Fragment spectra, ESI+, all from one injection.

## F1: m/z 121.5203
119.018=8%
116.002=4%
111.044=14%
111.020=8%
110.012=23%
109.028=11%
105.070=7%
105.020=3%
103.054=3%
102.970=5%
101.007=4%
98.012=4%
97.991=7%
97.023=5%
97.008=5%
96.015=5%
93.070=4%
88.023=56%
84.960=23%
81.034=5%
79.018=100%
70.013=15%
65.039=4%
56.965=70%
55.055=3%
No annotation. tR 44 s.

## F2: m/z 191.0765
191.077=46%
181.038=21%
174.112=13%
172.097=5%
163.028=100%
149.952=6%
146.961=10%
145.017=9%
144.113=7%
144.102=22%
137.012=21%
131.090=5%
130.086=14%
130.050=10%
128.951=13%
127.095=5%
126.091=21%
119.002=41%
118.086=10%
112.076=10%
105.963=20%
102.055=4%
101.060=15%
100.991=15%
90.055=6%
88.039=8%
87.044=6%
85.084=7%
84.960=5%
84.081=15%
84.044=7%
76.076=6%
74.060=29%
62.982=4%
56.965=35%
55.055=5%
By mass alone: 90.055 C3H8NO2+, 88.039 C3H6NO2+. tR 20 s.

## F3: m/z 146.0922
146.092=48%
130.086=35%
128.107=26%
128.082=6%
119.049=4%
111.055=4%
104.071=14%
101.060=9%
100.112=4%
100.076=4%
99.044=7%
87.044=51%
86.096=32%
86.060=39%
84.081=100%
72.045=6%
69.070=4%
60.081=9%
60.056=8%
Likely formula C5H11N3O2 ([M+H]+, ion C5H12N3O2+). tR 21 s.

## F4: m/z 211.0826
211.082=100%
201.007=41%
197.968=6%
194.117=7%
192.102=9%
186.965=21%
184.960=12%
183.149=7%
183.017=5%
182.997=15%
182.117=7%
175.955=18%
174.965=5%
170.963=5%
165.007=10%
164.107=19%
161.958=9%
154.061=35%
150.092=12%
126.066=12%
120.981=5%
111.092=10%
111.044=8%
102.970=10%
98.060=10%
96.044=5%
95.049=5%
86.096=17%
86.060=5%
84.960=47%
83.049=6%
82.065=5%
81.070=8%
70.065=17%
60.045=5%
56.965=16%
Ion formula C8H11N4O3+; adduct and structure open. A better scan would help confirm this. tR 66 s.

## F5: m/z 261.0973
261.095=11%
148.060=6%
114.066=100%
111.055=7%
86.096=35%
Best ion formula, uncertain: C12H13N4O3+. tR 24 s.
Peak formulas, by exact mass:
- 111.055: C5H7N2O+ loss of C7H6N2O2
- 114.066: C4H8N3O+ loss of C8H5NO2

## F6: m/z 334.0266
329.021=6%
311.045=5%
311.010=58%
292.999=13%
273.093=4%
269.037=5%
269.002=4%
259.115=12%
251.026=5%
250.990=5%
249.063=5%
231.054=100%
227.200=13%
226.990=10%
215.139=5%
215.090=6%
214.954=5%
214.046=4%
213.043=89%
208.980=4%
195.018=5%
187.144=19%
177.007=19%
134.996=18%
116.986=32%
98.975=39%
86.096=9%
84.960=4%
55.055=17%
By mass alone: 86.096 C5H12N+, 55.055 C4H7+. tR 35 s.

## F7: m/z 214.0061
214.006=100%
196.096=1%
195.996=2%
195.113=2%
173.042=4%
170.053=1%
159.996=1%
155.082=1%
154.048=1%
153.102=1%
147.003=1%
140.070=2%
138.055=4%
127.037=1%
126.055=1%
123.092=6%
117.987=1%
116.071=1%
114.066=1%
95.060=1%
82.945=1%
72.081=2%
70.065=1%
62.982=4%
Mass differences fit H2O to 195.996. tR 17 s.

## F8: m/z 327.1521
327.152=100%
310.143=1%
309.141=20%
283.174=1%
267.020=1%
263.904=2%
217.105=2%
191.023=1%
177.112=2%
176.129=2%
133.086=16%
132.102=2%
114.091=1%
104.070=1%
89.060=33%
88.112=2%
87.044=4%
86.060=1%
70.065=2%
Mass differences fit H2O to 309.141. Formula candidates: C13H24N2NaO6+ (score 0.64, explains 81%). The first would be C13H24N2O6 as [M+Na]+. Under C13H24N2NaO6+: assigned ions: 309.141 C13H22N2NaO5+, 217.105 C8H18NaO5+, 177.112 C8H17O4+, 176.129 C8H18NO3+, 132.102 C6H14NO2+, 114.091 C6H12NO+, 104.070 C4H10NO2+, 89.060 C4H9O2+, 88.112 C5H14N+, 87.044 C4H7O2+, 70.065 C4H8N+. tR 33 s.

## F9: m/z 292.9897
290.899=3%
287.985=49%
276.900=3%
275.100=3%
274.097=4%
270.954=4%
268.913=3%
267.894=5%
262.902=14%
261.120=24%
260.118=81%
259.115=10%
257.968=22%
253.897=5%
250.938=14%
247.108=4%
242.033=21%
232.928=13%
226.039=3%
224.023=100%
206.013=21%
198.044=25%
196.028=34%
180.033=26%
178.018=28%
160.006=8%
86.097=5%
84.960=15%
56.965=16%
Reads as calcium adduct ion (CaC10H9N2O4S+). tR 54 s.

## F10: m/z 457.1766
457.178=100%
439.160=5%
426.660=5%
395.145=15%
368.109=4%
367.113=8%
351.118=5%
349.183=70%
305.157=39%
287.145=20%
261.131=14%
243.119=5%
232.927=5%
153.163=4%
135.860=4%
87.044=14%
By mass alone: 153.163 C11H21+, 87.044 C4H7O2+. tR 54 s.

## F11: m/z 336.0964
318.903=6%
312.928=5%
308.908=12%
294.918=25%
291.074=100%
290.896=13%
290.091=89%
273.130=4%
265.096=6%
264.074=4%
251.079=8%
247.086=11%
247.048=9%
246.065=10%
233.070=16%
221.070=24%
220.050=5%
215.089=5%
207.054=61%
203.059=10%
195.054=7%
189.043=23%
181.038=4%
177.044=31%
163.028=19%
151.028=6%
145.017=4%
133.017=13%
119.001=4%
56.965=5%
Mass differences fit CH3NO to 291.074, CH2O2 to 290.091, C5H7NO3 to 207.054, C8H13NO5 to 133.017. tR 40 s.

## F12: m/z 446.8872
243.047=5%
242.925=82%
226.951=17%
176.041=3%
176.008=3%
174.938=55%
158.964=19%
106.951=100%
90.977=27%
Reads as inorganic or metal-containing ion. tR 18 s.

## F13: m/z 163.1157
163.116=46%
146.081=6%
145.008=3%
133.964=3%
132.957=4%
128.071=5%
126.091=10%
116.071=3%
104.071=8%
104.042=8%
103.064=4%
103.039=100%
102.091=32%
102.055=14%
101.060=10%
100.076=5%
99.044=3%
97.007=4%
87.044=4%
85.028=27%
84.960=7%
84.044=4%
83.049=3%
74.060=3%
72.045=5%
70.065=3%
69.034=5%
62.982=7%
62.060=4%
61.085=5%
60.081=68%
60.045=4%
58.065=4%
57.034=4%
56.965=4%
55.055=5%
Ion formula C7H16NO3+; adduct and structure open. Class: Organonitrogen compounds. The selected precursor is its M+1 isotope peak. tR 20 s.

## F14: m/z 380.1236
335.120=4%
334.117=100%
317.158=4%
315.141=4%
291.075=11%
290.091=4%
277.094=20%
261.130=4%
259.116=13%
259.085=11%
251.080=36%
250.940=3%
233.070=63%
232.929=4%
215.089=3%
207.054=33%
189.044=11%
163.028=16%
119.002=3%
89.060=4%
Mass differences fit CH2O2 to 334.117, C5H7NO3 to 251.080. Formula candidates: C16H24NNaO6P+ (score 0.36, explains 86%). tR 72 s.

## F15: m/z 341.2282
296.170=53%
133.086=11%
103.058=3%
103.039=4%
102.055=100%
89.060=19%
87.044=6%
Best ion formula, uncertain: C14H33N2O7+. This ion alone may not settle the call. tR 65 s.
Peak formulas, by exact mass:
- 87.044: C4H7O2+
- 89.060: C4H9O2+
- 102.055: C4H8NO2+
- 103.039: C4H7O3+
- 296.170: C12H26NO7+ loss of C2H7N

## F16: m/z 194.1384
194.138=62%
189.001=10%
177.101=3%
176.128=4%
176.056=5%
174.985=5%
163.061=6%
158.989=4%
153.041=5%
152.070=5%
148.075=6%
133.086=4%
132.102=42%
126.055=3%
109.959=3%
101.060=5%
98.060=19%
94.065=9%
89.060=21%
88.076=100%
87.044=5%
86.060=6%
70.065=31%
Likely formula C8H19NO4 ([M+H]+, ion C8H20NO4+). tR 21 s.
Peak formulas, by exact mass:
- 70.065: C4H8N+ loss of C4H12O4
- 86.060: C4H8NO+ loss of C4H12O3
- 87.044: C4H7O2+ loss of C4H13NO2
- 88.076: C4H10NO+ loss of C4H10O3
- 89.060: C4H9O2+ loss of C4H11NO2
- 94.065: C6H8N+ loss of C2H12O4
- 98.060: C5H8NO+ loss of C3H12O3
- 101.060: C5H9O2+ loss of C3H11NO2
- 132.102: C6H14NO2+ loss of C2H6O2
- 176.128: C8H18NO3+ loss of H2O
- 194.138: precursor

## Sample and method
Organism: Homo sapiens
MS platform: Q Exactive
Study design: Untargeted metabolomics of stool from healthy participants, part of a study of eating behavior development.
Material: stool
Method: C18 RP-UHPLC, Q Exactive, positive mode
Extract: ethanol-water (9:1)
Clinical group: healthy
Study: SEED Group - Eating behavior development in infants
